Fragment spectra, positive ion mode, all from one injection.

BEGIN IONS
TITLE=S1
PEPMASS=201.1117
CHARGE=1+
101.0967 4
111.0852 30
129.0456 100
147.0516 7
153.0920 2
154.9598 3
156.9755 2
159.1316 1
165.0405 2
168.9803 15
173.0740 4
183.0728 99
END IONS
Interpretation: Ion formula probably C10H17O4+. This scan alone may not settle the call. Much of the strong signal is not assigned to this ion. It comes off at 42 s.

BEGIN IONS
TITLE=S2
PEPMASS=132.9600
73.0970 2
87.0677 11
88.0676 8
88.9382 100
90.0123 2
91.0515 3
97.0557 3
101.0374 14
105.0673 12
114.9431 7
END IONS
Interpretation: Reads as inorganic or metal-containing ion. This scan alone may not settle the call. It comes off at 43 s.

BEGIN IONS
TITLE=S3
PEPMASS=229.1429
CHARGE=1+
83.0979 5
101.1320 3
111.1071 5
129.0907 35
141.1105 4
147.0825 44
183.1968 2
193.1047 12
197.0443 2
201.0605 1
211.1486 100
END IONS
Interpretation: Ion formula probably C12H21O4+. This scan alone may not settle the call. Much of the strong signal is not assigned to this ion. It comes off at 43 s.

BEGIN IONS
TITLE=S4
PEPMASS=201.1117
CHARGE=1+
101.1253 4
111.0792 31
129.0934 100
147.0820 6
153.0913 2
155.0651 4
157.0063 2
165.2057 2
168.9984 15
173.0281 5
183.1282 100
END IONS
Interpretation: Ion formula probably C10H17O4+. This scan alone may not settle the call. Much of the strong signal is not assigned to this ion. It comes off at 43 s.

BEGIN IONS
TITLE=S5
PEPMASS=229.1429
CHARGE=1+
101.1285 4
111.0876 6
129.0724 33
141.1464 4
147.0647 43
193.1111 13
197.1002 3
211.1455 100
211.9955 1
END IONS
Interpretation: Ion formula C12H21O4+; adduct and structure open. This scan alone may not settle the call. Much of the strong signal is not assigned to this ion. It comes off at 44 s.

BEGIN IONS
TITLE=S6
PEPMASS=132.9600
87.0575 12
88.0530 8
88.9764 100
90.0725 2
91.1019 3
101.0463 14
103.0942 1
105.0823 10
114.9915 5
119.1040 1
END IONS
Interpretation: Reads as inorganic or metal-containing ion. This scan alone may not settle the call. It comes off at 44 s.

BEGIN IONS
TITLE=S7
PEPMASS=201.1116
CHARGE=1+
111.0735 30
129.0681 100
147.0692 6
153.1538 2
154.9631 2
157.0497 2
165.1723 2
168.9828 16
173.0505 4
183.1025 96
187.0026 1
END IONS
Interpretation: Ion formula probably C10H17O4+. This scan alone may not settle the call. Much of the strong signal is not assigned to this ion. It comes off at 44 s.

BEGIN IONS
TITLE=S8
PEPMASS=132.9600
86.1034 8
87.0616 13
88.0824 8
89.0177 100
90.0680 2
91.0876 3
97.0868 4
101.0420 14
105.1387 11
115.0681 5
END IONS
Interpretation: Reads as inorganic or metal-containing ion. This scan alone may not settle the call. It comes off at 45 s.

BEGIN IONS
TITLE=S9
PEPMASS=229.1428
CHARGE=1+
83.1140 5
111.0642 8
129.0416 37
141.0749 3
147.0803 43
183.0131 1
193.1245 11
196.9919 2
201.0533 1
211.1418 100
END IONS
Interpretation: Ion formula probably C12H21O4+. This scan alone may not settle the call. Much of the strong signal is not assigned to this ion. It comes off at 45 s.

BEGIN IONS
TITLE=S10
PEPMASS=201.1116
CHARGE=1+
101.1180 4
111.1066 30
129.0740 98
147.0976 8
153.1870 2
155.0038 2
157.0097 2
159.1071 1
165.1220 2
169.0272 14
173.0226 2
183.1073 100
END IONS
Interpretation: Ion formula probably C10H17O4+. This scan alone may not settle the call. Much of the strong signal is not assigned to this ion. It comes off at 45 s.

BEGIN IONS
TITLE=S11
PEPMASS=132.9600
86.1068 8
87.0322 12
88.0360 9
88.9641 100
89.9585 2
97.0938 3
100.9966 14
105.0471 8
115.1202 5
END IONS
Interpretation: Reads as inorganic or metal-containing ion. This scan alone may not settle the call. It comes off at 46 s.

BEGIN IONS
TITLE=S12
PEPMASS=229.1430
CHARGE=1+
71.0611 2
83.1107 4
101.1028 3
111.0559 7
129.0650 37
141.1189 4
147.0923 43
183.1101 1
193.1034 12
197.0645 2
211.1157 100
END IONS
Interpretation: Ion formula probably C12H21O4+. This scan alone may not settle the call. Much of the strong signal is not assigned to this ion. It comes off at 46 s.

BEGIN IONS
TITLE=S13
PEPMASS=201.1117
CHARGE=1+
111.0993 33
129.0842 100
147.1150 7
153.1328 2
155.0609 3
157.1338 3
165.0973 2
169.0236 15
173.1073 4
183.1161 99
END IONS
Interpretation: Ion formula probably C10H17O4+. This scan alone may not settle the call. Much of the strong signal is not assigned to this ion. It comes off at 46 s.

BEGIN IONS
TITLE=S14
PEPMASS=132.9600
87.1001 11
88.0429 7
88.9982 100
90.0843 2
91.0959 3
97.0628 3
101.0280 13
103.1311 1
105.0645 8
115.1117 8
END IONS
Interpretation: Reads as inorganic or metal-containing ion. This scan alone may not settle the call. It comes off at 47 s.

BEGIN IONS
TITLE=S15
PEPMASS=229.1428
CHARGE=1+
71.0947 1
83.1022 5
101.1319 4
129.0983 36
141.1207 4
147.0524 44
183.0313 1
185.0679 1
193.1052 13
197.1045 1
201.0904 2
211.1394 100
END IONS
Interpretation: Ion formula probably C12H21O4+. This scan alone may not settle the call. Much of the strong signal is not assigned to this ion. It comes off at 47 s.

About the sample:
Species: Homo sapiens
Mass spectrometer: LTQ Orbitrap Velos (Thermo Scientific)
Preparation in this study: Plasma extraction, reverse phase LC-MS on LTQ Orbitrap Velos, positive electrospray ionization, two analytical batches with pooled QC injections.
This injection: material: maternal plasma
Title: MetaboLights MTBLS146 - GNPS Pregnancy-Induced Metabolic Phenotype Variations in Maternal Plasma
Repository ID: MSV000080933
